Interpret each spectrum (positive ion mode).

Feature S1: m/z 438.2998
140.0682;7
155.0123;11
266.2847;100 C18H36N+
267.2887;29
284.2955;23 C18H38NO+
285.3009;10
311.1885;5
329.2011;9
364.2588;5
438.2957;7 C21H45NO6P+ (precursor)
A weak lead: LPE O-16:1, C21H44NO6P, [M+H]+. A better scan would help confirm this. Confidence 0.53. Elutes at 429 s.

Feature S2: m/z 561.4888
95.0862;7 C7H11+
293.2098;17
293.2473;8 C19H33O2+
307.2639;10 C20H35O2+
321.2793;11 C21H37O2+
405.3733;11 C27H49O2+
419.3901;10 C28H51O2+
463.3791;8 C29H51O4+ loss of C7H14
543.4783;13 C36H63O3+ loss of H2O
561.4886;100 C36H65O4+ (precursor)
Composition C36H65O4+; not identified further. Likely class: Fatty Acyls. Confidence 0.99. Elutes at 441 s.

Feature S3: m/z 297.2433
93.0723;17
95.0851;23 C7H11+
99.0813;20 C6H11O+
105.0701;26 C8H9+
109.1025;14
119.0849;19 C9H11+
121.1033;18
147.1166;100 C11H15+
153.1261;16
275.1558;19
A weak lead: FA 18:2;O, C18H32O3, [M+H]+. A better scan would help confirm this. Confidence 0.52. Elutes at 447 s.

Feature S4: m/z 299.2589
71.0876;27
81.0710;63 C6H9+
95.0865;54 C7H11+
107.0861;35 C8H11+
109.1015;36 C8H13+
123.1173;52 C9H15+
133.1023;22 C10H13+
141.1277;100 C9H17O+
161.1341;18
169.1597;23 C11H21O+
Tentatively 10-Oxooctadecanoic acid, CCCCCCCCC(=O)CCCCCCCCC(=O)O (C18H34O3, [M+H]+). Likely class: Fatty Acyls. Confidence 0.65. Elutes at 472 s.
Structure candidates for C18H34O3 [M+H]+, most likely first: 10-Oxooctadecanoic acid, CCCCCCCCC(=O)CCCCCCCCC(=O)O, p=0.65; none of these, p=0.35

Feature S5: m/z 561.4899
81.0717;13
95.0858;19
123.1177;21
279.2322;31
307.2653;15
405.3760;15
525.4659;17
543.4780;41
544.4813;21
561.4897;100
Composition C36H65O4+; not identified further. Elutes at 519 s.

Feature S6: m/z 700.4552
86.0989;8
146.9826;35 C2H5NaO4P+
184.0746;23
495.4059;9 C30H55O5+
517.3860;100 C30H54NaO5+
518.3912;32
641.3810;89 C32H59NaO9P+ loss of C3H9N
642.3820;33
643.3915;10
700.4492;46 C35H68NNaO9P+ (precursor)
Ion C35H68NNaO9P+, likely [M+Na]+ of C35H68NO9P; structure open. Likely class: Glycerophospholipids. Confidence 0.97. Elutes at 520 s.

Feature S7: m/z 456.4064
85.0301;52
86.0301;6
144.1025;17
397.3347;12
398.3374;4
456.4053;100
Composition C27H54NO4+; not identified further. A better scan would help confirm this. Elutes at 521 s.

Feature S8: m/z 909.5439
283.0197;100 C6H13NaO9P+
284.0240;7
341.3063;12 C21H41O3+
627.5372;11 C41H71O4+
628.5433;6
649.5205;13
651.5356;81
652.5408;34
653.5422;6
909.5488;37 C47H83NaO13P+ (precursor)
A weak lead: PI 38:4, C47H83O13P, [M+Na]+. Confidence 0.50. Elutes at 530 s.

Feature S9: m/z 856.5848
146.9824;43 C2H5NaO4P+
184.0737;15
651.5376;19 C43H71O4+
652.5414;9
673.5193;84
674.5228;43
797.5120;75 C45H75NaO8P+ loss of C3H9N
798.5155;41 C45H76NaO8P+•
799.5184;12
856.5850;100 C48H84NNaO8P+ (precursor)
A weak lead: PC 40:6, C48H84NO8P, [M+Na]+. Confidence 0.56. Elutes at 572 s.

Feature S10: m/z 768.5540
146.9823;59
184.0735;100 C5H15NO4P+
313.2764;9
563.5043;20 C36H67O4+
564.5120;7 C32H71NO4P+
585.4870;40 C38H65O4+
586.4912;18
709.4803;40 C40H70O8P+ loss of C3H9N
710.4828;16
768.5532;52 C43H79NO8P+ (precursor)
Tentative composition C43H79NO8P+. Elutes at 572 s.

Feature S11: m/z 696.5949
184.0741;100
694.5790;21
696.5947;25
Candidate ion formulas, none certain: C45H78NO4+ 0.48. Elutes at 599 s.

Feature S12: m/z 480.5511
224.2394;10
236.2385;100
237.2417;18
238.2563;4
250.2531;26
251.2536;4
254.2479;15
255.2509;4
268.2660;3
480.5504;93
Candidate ion formulas, none certain: C33H70N+ 0.58. Elutes at 614 s.

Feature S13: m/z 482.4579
224.2370;9 C15H30N+
236.2379;100 C16H30N+
237.2422;22
238.2531;3
250.2530;23 C17H32N+
251.2559;5
254.2486;16 C16H32NO+
264.2673;4
268.2634;4
480.5533;97
A weak lead: Cer 30:1;O2, C30H59NO3, [M+H]+. Confidence 0.64. Elutes at 615 s.

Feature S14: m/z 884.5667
184.0744;66 C5H15NO4P+
188.0900;23
279.2691;37 C19H35O+
305.9806;60
341.3061;17 C21H41O3+
560.2792;16
581.4949;100 C39H65O3+
582.4988;52
627.5367;34 C41H71O4+
882.4935;33
Ion C47H83NO12P+, likely [M+H]+ of C47H82NO12P; structure open. A better scan would help confirm this. Confidence 0.73. Elutes at 617 s.
Structure candidates for C47H82NO12P [M+H]+, most likely first: CCC=CCC=CCC=CCC=CCC=CCCCC(=O)OC(COC=CCCCCCCCCCCCCCC)COP(=O)(O)OCCNCC1(O)OCC(O)C(O)C1O (in silico), p=0.12; none of these, p=0.88

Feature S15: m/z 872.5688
184.0739;85 C5H15NO4P+
188.0928;21 C8H14NO4+
203.1793;14 C15H23+
265.2529;51 C18H33O+
361.2746;19 C23H37O3+
562.2908;22 C27H47O10P+•
569.4941;100 C38H65O3+
570.4948;37
788.5220;11
872.5705;12 C46H83NO12P+ (precursor)
Tentative composition C46H83NO12P+. A better scan would help confirm this. Confidence 0.72. Elutes at 624 s.

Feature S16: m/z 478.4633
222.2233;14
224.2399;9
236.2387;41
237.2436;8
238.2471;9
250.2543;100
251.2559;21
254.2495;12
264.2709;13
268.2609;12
Candidate ion formulas, none certain: C31H60NO2+ 0.59. Assuming C31H60NO2+: fragments: 254.2495 C16H32NO+, 250.2543 C17H32N+, 236.2387 C16H30N+. Elutes at 631 s.

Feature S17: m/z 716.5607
184.0732;91 C5H15NO4P+
280.2983;9
293.2861;14
339.2898;100 C21H39O3+
340.2931;18
378.2746;15
573.4883;21 C37H65O4+
574.4874;10
575.5377;12
713.4446;11
Tentative composition C40H79NO7P+. Likely class: Glycerophospholipids. A better scan would help confirm this. Confidence 0.86. Elutes at 636 s.

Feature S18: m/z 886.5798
188.0913;22 C8H14NO4+
203.1812;11
220.0379;13 C7H11NO5P+
279.2690;41 C19H35O+
305.9825;18
361.2756;19 C23H37O3+
562.2928;21 C27H47O10P+•
583.5110;100 C39H67O3+
584.5112;38
802.5384;12 C46H77NO8P+ loss of CH8O4
Tentatively CCCCCC=CCC=CCC=CCC=CCCCC(=O)OC(COC=CCCCCCCCCCCCCCC)COP(=O)(O)OCCNCC1(O)OCC(O)C(O)C1O or a related isomer (C47H84NO12P, [M+H]+). Likely class: Glycerophospholipids. Confidence 0.66. Elutes at 643 s.
Structure candidates for C47H84NO12P [M+H]+, most likely first: CCCCCC=CCC=CCC=CCC=CCCCC(=O)OC(COC=CCCCCCCCCCCCCCC)COP(=O)(O)OCCNCC1(O)OCC(O)C(O)C1O, p=0.66; none of these, p=0.34

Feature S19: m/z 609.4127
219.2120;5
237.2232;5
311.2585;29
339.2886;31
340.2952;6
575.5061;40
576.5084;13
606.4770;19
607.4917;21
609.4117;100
Not annotated. Elutes at 657 s.

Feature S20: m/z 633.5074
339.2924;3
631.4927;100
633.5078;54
Tentative composition C37H70NaO6+. Elutes at 659 s.

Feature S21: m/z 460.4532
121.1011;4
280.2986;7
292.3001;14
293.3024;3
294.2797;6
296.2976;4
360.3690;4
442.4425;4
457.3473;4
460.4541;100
Tentative composition C31H58NO+. Elutes at 677 s.

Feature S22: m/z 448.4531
179.1660;4
196.1696;9 C12H22NO+
320.3322;14 C22H42N+
321.3308;4
322.3116;4 C21H40NO+
324.3252;3
336.3271;4 C22H42NO+
374.3800;3 C26H48N+ loss of C4H10O
446.2436;3
448.4528;100 C30H58NO+ (precursor)
Tentative composition C30H58NO+. Confidence 0.59. Elutes at 691 s.
Structure candidates for C30H57NO [M+H]+, most likely first: N-dodecyloctadeca-9,12-dienamide, CCCCCC=CCC=CCCCCCCCC(=O)NCCCCCCCCCCCC, p=0.15; none of these, p=0.85

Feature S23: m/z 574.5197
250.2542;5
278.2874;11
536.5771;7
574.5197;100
Tentative composition C35H69NNaO3+. Another ion of the same compound would help confirm this. Elutes at 704 s.

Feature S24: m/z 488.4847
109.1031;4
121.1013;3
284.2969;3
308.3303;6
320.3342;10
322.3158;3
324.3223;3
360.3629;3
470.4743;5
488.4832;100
Precursor loses H2O to 470.4743. By mass alone: 121.1013 C9H13+. Elutes at 724 s.

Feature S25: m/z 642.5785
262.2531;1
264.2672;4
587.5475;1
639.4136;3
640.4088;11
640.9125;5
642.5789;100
Composition C40H77NNaO3+; not identified further. Another ion of the same compound would help confirm this. Elutes at 783 s.

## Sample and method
Source given for the study: food metagenome
MS platform: maXis
Material: beef 10
Method: dilution 5x
Data set: GFOP - subsets - Qemistree
Tags: food, global foodomics
